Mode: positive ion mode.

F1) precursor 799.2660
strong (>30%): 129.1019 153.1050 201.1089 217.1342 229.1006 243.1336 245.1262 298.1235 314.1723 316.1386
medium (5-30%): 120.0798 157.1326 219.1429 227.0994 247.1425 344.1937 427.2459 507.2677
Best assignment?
By mass alone: 129.1019 C6H13N2O+, 120.0798 C8H10N+. Possible markers: 120.0798 (phenylalanine immonium). Eluted at 254 s.

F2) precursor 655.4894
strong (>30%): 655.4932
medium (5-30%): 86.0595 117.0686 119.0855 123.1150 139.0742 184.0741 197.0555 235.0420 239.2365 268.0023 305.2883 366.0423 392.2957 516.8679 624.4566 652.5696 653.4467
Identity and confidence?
By mass alone: 119.0855 C9H11+, 117.0686 C9H9+, 86.0595 C4H8NO+. Eluted at 750 s.

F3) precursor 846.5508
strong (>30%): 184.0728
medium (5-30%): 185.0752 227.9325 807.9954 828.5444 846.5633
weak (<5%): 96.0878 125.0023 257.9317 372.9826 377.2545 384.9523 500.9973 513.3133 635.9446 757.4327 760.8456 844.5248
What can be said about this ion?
Tentative composition C44H81NO12P+. Eluted at 535 s.
Fragment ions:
  184.0728 = C5H15NO4P+

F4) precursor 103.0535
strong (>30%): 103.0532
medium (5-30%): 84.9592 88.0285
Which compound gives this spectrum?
Tentative composition C8H7+. This scan alone may not settle the call. Eluted at 41 s.

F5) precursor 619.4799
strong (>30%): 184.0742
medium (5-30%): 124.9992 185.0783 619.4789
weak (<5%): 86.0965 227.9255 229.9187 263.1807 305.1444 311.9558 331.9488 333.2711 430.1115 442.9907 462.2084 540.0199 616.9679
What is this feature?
A weak lead: SM 28:1;O2, C33H67N2O6P, [M+H]+. This scan alone may not settle the call. Eluted at 548 s.
Fragment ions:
  619.4789 = precursor
  184.0742 = C12H10NO+
  124.9992 = C2H6O4P+

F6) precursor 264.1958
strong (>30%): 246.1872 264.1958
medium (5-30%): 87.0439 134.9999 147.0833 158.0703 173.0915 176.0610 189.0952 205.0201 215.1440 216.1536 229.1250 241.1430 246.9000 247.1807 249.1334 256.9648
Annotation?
Ion formula C16H26NO2+; adduct and structure open. Eluted at 177 s.

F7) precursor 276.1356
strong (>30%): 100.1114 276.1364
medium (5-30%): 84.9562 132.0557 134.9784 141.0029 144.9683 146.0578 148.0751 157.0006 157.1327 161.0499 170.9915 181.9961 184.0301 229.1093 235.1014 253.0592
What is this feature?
By mass alone: 100.1114 C6H14N+. Formula candidates: C12H23NO4P+ (score 0.17, explains 37%). Eluted at 98 s.

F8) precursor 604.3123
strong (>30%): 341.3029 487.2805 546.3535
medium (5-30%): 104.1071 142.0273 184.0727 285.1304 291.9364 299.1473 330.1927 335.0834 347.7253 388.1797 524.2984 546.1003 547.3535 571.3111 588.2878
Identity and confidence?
By mass alone: 104.1071 C5H14NO+. Possible markers: 104.1071 (choline). Eluted at 495 s.

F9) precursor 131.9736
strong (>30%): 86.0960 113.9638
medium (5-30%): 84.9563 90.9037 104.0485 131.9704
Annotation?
Mass differences fit H2O to 113.9638. Eluted at 85 s.

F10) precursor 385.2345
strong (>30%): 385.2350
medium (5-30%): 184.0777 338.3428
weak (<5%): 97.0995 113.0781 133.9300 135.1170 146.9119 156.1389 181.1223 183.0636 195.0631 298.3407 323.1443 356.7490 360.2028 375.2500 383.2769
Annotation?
Ion formula C22H34NaO4+; adduct and structure open. This ion alone may not settle the call. Eluted at 642 s.

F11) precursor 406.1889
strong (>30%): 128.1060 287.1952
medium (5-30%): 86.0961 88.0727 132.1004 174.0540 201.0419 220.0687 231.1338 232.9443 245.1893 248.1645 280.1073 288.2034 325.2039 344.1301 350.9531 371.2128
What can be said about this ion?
By mass alone: 86.0961 C5H12N+. Formula candidates: C20H29N3O4P+ (score 0.13, explains 69%). Eluted at 169 s.

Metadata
Source: Homo sapiens
Mass spectrometer: maXis 4G
Preparation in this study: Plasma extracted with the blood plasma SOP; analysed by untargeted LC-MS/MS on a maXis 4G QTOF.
Material: blood plasma
Clinical group: liver cirrhosis
Project: Nobel twin study blood plasma
MassIVE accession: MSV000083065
